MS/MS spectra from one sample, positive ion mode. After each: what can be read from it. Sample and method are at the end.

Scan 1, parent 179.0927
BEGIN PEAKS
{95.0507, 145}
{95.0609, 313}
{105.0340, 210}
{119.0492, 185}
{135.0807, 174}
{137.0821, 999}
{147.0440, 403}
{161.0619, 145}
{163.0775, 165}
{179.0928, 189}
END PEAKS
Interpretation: Ion formula probably C8H11N4O+. A better scan would help confirm this. It comes off at 14 s.

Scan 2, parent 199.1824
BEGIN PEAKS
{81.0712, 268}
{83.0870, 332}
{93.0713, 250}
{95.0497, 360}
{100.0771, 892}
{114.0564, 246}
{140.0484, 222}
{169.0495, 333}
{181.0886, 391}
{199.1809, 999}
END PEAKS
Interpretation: Not annotated. It comes off at 15 s.

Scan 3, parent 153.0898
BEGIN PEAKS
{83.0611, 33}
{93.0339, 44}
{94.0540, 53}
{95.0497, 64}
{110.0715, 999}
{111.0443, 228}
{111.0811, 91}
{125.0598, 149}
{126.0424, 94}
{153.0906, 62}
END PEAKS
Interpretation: Ion C9H13O2+, likely [M+H]+ of C9H12O2; structure open. It comes off at 15 s.

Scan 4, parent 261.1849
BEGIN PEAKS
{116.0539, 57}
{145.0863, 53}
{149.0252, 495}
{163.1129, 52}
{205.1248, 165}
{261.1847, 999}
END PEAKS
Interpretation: Ion formula probably C17H25O2+. A better scan would help confirm this. It comes off at 16 s.

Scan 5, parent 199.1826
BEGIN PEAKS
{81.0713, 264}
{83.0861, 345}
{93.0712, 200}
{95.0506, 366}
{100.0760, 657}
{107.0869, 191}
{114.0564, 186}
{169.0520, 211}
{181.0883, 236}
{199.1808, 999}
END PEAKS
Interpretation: Low-mass fragments fit 100.0760 C5H10NO+, 83.0861 C6H11+. It comes off at 20 s.

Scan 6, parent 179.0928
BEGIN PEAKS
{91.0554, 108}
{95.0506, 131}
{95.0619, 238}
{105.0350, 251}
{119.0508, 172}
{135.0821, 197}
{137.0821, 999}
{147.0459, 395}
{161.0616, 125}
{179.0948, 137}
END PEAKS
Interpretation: Ion formula probably C8H11N4O+. A better scan would help confirm this. It comes off at 20 s.

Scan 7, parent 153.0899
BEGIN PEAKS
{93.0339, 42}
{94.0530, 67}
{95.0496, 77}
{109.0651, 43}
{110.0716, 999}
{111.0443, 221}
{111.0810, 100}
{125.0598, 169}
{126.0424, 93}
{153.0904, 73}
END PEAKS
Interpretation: Ion C9H13O2+, likely [M+H]+ of C9H12O2; structure open. It comes off at 21 s.

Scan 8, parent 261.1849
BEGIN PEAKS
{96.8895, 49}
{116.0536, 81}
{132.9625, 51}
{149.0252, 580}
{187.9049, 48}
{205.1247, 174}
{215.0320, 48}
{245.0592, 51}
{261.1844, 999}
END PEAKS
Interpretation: Ion formula probably C17H25O2+. A better scan would help confirm this. It comes off at 21 s.

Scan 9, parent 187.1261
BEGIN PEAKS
{81.0711, 38}
{83.0869, 222}
{88.0220, 999} C3H6NS+ (C6H13N lost)
{91.9248, 37}
{94.9179, 33}
{95.0868, 47}
{99.0447, 41}
{127.0400, 52}
{142.0708, 49}
{187.1260, 492} C9H19N2S+ precursor
END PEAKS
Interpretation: Tentatively 3-cyclohexyl-1,1-dimethylthiourea, CN(C)C(=S)NC1CCCCC1 (C9H18N2S, [M+H]+). It comes off at 22 s.
Possible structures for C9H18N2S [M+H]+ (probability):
3-cyclohexyl-1,1-dimethylthiourea, CN(C)C(=S)NC1CCCCC1, p=65%
not listed, p=35%

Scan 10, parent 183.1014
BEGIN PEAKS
{95.0506, 772}
{99.0444, 407} C5H7O2+ (C5H8O lost)
{123.0442, 999} C7H7O2+ (C3H8O lost)
{123.0806, 509}
{125.0598, 761} C7H9O2+ (C3H6O lost)
{137.0959, 376} C9H13O+ (CH2O2 lost)
{153.0544, 684} C8H9O3+ (C2H6 lost)
{155.0700, 385} C8H11O3+ (C2H4 lost)
{165.0912, 440} C10H13O2+ (H2O lost)
{170.0597, 907}
END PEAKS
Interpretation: Ion C10H15O3+, likely [M+H]+ of C10H14O3; structure open. It comes off at 23 s.

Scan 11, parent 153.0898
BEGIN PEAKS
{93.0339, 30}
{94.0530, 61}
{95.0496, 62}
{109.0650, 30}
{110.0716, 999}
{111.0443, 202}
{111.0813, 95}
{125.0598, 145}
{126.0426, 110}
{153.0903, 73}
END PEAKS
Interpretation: Ion C9H13O2+, likely [M+H]+ of C9H12O2; structure open. It comes off at 26 s.

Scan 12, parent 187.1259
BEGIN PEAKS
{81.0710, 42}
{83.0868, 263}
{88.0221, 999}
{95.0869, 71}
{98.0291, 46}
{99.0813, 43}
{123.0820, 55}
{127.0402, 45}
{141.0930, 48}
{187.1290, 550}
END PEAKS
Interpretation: Formula candidates: C9H19N2S+ (score 0.10, explains 31%). It comes off at 27 s.

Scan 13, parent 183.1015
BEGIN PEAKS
{81.0705, 351} C6H9+
{95.0496, 875} C6H7O+ (C4H8O2 lost)
{95.0860, 403} C7H11+ (C3H4O3 lost)
{99.0444, 358} C5H7O2+ (C5H8O lost)
{123.0442, 881} C7H7O2+ (C3H8O lost)
{123.0807, 443}
{125.0597, 786} C7H9O2+ (C3H6O lost)
{153.0546, 628} C8H9O3+ (C2H6 lost)
{165.0908, 482} C10H13O2+ (H2O lost)
{170.0572, 999}
END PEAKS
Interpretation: Ion C10H15O3+, likely [M+H]+ of C10H14O3; structure open. It comes off at 28 s.

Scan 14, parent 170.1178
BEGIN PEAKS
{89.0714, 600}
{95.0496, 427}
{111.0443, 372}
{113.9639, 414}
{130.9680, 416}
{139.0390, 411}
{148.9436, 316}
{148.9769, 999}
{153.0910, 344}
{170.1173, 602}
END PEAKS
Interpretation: Ion formula probably C9H16NO2+. Another ion of the same compound would help confirm this. Some main peaks are unassigned, so the spectrum may be mixed. It comes off at 32 s.

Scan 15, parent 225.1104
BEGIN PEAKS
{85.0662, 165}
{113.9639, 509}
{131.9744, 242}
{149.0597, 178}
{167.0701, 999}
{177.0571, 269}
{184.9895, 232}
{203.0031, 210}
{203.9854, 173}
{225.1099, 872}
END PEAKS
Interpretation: Ion formula probably C10H18NaO4+. A better scan would help confirm this. It comes off at 32 s.

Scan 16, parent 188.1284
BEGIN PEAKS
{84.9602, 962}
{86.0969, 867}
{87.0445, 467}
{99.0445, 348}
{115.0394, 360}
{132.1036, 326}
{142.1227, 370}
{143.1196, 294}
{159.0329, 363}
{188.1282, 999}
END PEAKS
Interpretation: Ion C9H18NO3+, likely [M+H]+ of C9H17NO3; structure open. It comes off at 32 s.

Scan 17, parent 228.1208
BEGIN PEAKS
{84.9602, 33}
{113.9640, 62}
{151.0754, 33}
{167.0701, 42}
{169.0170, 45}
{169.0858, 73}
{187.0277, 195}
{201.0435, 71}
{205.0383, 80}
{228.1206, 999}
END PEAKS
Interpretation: Ion formula probably C9H19NNaO4+. Another ion of the same compound would help confirm this. It comes off at 33 s.

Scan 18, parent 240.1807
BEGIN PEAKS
{84.9602, 95}
{89.0602, 507} C4H9O2+
{107.0720, 58}
{133.0860, 309}
{173.0145, 60}
{177.1148, 69}
{191.0253, 72}
{195.1227, 999} C8H19O5+ (C2H7N lost)
{196.1293, 131}
{234.9608, 51}
END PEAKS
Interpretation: Likely 3,6,9,12-Tetraoxatetradecan-1-ol, CCOCCOCCOCCOCCO (C10H22O5, [M+NH4]+). Class: Organooxygen compounds. A better scan would help confirm this. It comes off at 33 s.
Possible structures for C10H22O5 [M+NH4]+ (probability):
3,6,9,12-Tetraoxatetradecan-1-ol, CCOCCOCCOCCOCCO, p=71%
not listed, p=29%

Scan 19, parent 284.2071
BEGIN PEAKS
{89.0603, 797} C4H9O2+
{133.0860, 629} C6H13O3+
{152.0570, 141}
{173.0122, 157}
{177.1123, 94}
{187.0277, 274}
{191.0253, 145}
{205.0417, 118}
{239.1487, 999} C10H23O6+ (C2H7N lost)
{240.1521, 166}
END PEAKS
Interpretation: Ion C12H30NO6+, likely [M+NH4]+ of C12H26O6; structure open. A better scan would help confirm this. It comes off at 33 s.

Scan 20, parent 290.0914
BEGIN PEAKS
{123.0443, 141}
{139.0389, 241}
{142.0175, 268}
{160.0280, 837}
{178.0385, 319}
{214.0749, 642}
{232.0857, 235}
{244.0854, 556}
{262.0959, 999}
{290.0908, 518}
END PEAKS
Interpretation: Reads as metal adduct ion. It comes off at 34 s.

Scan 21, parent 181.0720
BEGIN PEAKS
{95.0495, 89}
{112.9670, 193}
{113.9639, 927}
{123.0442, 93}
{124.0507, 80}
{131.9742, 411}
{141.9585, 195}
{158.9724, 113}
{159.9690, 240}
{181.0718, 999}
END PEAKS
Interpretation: Ion formula probably C7H9N4O2+. Some main peaks are unassigned, so the spectrum may be mixed. It comes off at 35 s.

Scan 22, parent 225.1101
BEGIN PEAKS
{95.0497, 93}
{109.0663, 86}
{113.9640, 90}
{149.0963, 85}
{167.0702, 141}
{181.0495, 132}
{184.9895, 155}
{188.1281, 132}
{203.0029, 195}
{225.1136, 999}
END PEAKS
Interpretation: No confident match or formula. It comes off at 37 s.

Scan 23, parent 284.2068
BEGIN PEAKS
{89.0602, 693} C4H9O2+
{90.0644, 54}
{133.0860, 583} C6H13O3+
{134.0909, 62}
{152.0586, 55}
{177.1124, 99}
{239.1487, 999} C10H23O6+ (C2H7N lost)
{240.1521, 141}
{242.9992, 68}
{253.0896, 45}
END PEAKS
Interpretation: Ion C12H30NO6+, likely [M+NH4]+ of C12H26O6; structure open. A better scan would help confirm this. It comes off at 39 s.

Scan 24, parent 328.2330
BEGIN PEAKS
{87.0454, 73}
{89.0602, 370} C4H9O2+
{98.9846, 999}
{133.0860, 307} C6H13O3+
{174.9922, 131}
{176.9922, 47}
{177.1121, 102} C8H17O4+
{283.1747, 454} C12H27O7+ (C2H7N lost)
{284.1779, 75}
{310.1344, 62}
END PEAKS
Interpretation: Ion formula probably C14H34NO7+. A better scan would help confirm this. It comes off at 40 s.

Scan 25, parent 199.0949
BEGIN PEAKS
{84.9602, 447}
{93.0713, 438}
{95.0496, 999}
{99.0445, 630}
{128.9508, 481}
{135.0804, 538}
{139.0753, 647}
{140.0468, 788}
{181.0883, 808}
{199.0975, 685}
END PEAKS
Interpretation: Low-mass fragments fit 135.0804 C9H11O+, 99.0445 C5H7O2+, 95.0496 C6H7O+. It comes off at 40 s.

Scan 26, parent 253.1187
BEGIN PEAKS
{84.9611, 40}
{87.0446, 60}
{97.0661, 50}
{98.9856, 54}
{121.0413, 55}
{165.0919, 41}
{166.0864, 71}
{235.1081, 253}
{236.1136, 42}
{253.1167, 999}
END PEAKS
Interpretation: Formula candidates: C12H17N2O4+ (score 0.49, explains 25%). Precursor loses H2O to 235.1081. Low-mass fragments fit 87.0446 C4H7O2+. It comes off at 42 s.

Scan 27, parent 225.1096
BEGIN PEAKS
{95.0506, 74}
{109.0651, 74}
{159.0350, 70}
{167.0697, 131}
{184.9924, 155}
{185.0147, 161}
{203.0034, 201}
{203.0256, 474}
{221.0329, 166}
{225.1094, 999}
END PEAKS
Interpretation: Ion C10H18NaO4+, likely [M+Na]+ of C10H18O4; structure open. It comes off at 43 s.

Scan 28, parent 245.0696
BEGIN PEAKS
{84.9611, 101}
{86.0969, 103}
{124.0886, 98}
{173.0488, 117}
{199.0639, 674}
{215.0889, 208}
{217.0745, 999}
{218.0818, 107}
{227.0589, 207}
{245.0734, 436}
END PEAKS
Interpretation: Reads as metal adduct ion. A better scan would help confirm this. It comes off at 43 s.

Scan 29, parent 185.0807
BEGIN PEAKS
{81.0704, 203} C6H9+
{84.9602, 216}
{102.0917, 540}
{109.0651, 238} C7H9O+ (C2H4O3 lost)
{125.0598, 640} C7H9O2+ (C2H4O2 lost)
{126.0914, 713}
{141.0909, 242} C8H13O2+ (CO2 lost)
{153.0545, 999} C8H9O3+ (CH4O lost)
{154.0624, 290} C8H10O3+•
{185.0806, 465} C9H13O4+ precursor
END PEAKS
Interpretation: Ion C9H13O4+, likely [M+H]+ of C9H12O4; structure open. It comes off at 43 s.

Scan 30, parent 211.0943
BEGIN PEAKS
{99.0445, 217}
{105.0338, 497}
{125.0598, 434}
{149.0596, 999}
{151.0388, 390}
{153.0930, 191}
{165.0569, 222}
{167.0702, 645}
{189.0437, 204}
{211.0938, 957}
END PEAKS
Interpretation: Ion formula probably C9H16NaO4+. A better scan would help confirm this. It comes off at 43 s.

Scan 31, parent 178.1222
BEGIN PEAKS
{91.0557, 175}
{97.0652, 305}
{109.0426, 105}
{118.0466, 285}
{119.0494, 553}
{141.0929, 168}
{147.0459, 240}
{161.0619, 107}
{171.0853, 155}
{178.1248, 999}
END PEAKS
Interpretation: Precursor loses C3H9N to 119.0494. Low-mass fragments fit 97.0652 C6H9O+. It comes off at 44 s.

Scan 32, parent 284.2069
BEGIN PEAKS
{89.0602, 713} C4H9O2+
{133.0860, 562} C6H13O3+
{134.0913, 58}
{151.0987, 54}
{177.1144, 101}
{199.0666, 61}
{217.0780, 77}
{239.1487, 999} C10H23O6+ (C2H7N lost)
{240.1524, 171}
{245.0737, 77}
END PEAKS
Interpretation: Ion C12H30NO6+, likely [M+NH4]+ of C12H26O6; structure open. A better scan would help confirm this. It comes off at 45 s.

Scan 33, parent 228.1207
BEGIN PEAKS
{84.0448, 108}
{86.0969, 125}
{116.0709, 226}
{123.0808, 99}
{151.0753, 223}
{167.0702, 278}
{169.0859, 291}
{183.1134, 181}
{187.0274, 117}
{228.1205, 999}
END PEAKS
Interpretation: Ion formula probably C9H19NNaO4+. Another ion of the same compound would help confirm this. It comes off at 45 s.

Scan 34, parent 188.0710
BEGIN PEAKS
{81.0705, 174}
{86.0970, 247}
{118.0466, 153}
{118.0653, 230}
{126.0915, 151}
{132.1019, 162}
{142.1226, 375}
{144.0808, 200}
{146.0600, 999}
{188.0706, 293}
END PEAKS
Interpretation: Ion formula probably C11H10NO2+. It comes off at 45 s.

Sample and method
Listed for the study as a whole: Homo sapiens, environmental samples
MS platform: Orbitrap (Q-Exactive)
Preparation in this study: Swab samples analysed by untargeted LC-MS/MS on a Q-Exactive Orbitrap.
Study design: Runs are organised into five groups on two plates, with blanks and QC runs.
Material: swab
